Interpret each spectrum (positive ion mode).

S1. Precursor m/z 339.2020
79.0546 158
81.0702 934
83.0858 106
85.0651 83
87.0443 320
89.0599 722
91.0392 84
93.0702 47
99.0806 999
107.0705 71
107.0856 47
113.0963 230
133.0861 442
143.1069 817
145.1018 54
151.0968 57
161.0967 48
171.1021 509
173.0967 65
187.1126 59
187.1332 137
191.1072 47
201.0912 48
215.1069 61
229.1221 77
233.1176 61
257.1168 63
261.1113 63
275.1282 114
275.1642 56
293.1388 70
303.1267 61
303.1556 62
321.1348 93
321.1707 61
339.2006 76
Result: Ion C15H31O8+, likely [M+H]+ of C15H30O8; structure open. Retention 5.3 min.
Peak formulas, by exact mass: 339.2006 = C15H31O8+ (precursor); 191.1072 = C12H15O2+; 187.1332 = C10H19O3+; 173.0967 = C12H13O+; 171.1021 = C9H15O3+; 161.0967 = C11H13O+; 151.0968 = C6H15O4+; 145.1018 = C11H13+; 143.1069 = C8H15O2+; 113.0963 = C7H13O+; 107.0856 = C8H11+; 107.0705 = C4H11O3+; 99.0806 = C6H11O+; 93.0702 = C7H9+; 91.0392 = C3H7O3+; 89.0599 = C4H9O2+; 87.0443 = C4H7O2+; 85.0651 = C5H9O+; 83.0858 = C6H11+; 81.0702 = C6H9+; 79.0546 = C6H7+

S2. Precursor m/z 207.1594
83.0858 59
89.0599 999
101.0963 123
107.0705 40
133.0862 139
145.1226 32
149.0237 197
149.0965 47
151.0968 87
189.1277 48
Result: [M+H]+ of C10H22O4; a weak lead is Triethylene glycol monobutyl ether, CCCCOCCOCCOCCO or something close to it. Likely class: Organooxygen compounds. Retention 5.3 min.
Peak formulas, by exact mass: 151.0968 = C6H15O4+; 107.0705 = C4H11O3+; 101.0963 = C6H13O+; 89.0599 = C4H9O2+; 83.0858 = C6H11+

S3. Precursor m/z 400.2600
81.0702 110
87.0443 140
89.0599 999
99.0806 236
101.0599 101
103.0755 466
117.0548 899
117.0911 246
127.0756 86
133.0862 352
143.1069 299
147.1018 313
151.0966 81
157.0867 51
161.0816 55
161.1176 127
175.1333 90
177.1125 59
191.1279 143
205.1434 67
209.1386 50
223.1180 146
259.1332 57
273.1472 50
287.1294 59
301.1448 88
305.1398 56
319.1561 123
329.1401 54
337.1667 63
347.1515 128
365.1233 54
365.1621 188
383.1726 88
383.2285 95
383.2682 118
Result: Best ion formula, uncertain: C23H34N3O3+. Retention 5.3 min.
Peak formulas, by exact mass: 259.1332 = C16H19O3+; 175.1333 = C9H19O3+; 161.1176 = C8H17O3+; 157.0867 = C8H13O3+; 147.1018 = C7H15O3+; 143.1069 = C8H15O2+; 127.0756 = C7H11O2+; 117.0911 = C6H13O2+; 117.0548 = C5H9O3+; 103.0755 = C5H11O2+; 101.0599 = C5H9O2+; 99.0806 = C6H11O+; 87.0443 = C4H7O2+; 81.0702 = C6H9+

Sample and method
Source given for the study: environmental samples
Instrument: Q Exactive
Preparation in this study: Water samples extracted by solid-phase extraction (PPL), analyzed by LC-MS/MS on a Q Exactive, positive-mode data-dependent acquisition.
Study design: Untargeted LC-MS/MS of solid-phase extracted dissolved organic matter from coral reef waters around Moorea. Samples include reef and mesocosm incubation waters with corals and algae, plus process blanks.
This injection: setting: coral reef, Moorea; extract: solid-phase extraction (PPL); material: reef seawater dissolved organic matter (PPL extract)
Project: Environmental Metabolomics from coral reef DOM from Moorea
